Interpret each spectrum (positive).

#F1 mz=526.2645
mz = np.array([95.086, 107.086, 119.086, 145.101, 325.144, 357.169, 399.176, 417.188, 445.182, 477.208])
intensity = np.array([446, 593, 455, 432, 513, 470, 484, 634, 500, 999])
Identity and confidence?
Likely formula C26H36O10 ([M+NH4]+, ion C26H40NO10+). RT 593 s.
Annotated peaks: 145.101 C11H13+; 119.086 C9H11+; 107.086 C8H11+; 95.086 C7H11+

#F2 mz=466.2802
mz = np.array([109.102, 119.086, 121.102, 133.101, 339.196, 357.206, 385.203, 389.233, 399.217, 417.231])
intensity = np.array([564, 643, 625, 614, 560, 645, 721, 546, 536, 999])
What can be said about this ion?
Tentative composition C25H40NO7+. RT 624 s.
Annotated peaks: 399.217 C24H31O5+; 389.233 C23H33O5+; 385.203 C23H29O5+; 357.206 C22H29O4+; 339.196 C22H27O3+; 133.101 C10H13+; 121.102 C9H13+; 119.086 C9H11+; 109.102 C8H13+

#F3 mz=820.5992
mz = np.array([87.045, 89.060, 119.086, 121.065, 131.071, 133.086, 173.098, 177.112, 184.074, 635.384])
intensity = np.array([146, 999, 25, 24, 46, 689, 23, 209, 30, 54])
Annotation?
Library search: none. No formula scored well. Fragments with one fitting formula: 133.086 C6H13O3+, 89.060 C4H9O2+, 87.045 C4H7O2+. Often a marker: 133.086 (polyethylene glycol unit), 89.060 (polyethylene glycol unit); isomers are possible. RT 628 s.

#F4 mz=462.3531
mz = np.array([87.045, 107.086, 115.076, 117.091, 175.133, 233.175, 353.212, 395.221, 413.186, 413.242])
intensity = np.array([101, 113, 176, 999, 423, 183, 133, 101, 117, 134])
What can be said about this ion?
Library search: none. No formula scored well. Fragments with one fitting formula: 117.091 C6H13O2+, 115.076 C6H11O2+, 107.086 C8H11+, 87.045 C4H7O2+. RT 629 s.

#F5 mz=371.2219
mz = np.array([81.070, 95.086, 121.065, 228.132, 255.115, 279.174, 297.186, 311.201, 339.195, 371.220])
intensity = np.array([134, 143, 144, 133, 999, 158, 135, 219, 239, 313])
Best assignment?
Composition C23H31O4+; not identified further. RT 645 s.

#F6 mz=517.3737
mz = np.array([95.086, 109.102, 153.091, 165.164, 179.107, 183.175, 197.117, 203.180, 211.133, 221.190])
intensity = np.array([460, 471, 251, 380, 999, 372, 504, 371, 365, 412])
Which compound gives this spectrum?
Tentative composition C28H53O8+. RT 669 s.
Annotated peaks: 221.190 C15H25O+; 211.133 C12H19O3+; 203.180 C15H23+; 197.117 C11H17O3+; 183.175 C12H23O+; 179.107 C11H15O2+; 165.164 C12H21+; 153.091 C9H13O2+; 109.102 C8H13+; 95.086 C7H11+

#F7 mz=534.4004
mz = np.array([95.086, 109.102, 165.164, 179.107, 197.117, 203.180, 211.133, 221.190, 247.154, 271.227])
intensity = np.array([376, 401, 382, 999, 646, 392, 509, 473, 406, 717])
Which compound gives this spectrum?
Tentative composition C28H56NO8+. RT 669 s.
Annotated peaks: 271.227 C16H31O3+; 247.154 C12H23O5+; 221.190 C15H25O+; 211.133 C12H19O3+; 203.180 C15H23+; 197.117 C11H17O3+; 179.107 C11H15O2+; 165.164 C12H21+; 109.102 C8H13+; 95.086 C7H11+

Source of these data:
Source given for the study: environmental samples
Acquired on: Q Exactive
Preparation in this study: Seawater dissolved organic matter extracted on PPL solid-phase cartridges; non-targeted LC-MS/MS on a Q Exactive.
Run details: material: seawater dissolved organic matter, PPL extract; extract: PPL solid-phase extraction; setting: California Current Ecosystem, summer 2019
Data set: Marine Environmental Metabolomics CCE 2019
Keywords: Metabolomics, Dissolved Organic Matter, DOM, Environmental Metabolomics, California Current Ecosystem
